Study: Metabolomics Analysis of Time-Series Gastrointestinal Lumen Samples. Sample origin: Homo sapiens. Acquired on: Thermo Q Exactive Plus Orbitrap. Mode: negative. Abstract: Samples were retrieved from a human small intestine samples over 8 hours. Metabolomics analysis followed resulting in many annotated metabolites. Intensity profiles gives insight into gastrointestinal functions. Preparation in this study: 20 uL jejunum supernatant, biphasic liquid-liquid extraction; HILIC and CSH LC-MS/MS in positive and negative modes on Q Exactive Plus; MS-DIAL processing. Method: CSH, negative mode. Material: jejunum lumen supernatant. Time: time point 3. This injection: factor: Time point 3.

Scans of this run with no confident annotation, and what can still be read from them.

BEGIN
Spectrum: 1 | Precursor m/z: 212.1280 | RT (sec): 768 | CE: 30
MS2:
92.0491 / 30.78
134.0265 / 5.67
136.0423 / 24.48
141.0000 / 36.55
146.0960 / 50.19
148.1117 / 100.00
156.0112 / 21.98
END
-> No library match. Formula: undetermined. Precursor loses CH2O2 + H2O to 148.1117. The spectrum may be mixed.

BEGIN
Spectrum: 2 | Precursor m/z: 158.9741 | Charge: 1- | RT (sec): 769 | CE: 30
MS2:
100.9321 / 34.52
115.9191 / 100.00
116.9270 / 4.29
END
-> Reads as inorganic or metal-containing ion.

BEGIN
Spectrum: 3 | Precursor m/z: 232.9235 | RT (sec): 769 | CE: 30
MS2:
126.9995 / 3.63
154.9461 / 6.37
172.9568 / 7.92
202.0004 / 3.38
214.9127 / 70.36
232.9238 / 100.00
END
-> Reads as inorganic or metal-containing ion.

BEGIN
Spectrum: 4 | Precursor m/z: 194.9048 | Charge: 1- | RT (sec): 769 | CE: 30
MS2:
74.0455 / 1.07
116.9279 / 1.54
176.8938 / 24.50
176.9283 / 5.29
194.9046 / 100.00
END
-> Reads as inorganic or metal-containing ion.

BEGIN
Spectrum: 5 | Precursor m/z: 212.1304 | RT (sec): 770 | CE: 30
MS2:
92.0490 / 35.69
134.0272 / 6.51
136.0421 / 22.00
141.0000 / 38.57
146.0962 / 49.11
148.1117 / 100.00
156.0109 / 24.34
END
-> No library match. Formula: undetermined. The spectrum may be mixed.

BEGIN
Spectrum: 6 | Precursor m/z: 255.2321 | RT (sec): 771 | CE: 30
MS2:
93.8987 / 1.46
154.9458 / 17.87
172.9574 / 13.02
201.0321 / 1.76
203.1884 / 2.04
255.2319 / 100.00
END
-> Best ion formula, uncertain: C16H31O2-.

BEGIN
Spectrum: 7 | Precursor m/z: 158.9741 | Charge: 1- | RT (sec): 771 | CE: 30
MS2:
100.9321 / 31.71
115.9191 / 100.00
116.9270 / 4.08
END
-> Reads as inorganic or metal-containing ion.

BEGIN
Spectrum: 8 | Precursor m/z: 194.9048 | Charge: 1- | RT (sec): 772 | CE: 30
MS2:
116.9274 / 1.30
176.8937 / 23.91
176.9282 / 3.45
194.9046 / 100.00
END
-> Reads as inorganic or metal-containing ion.
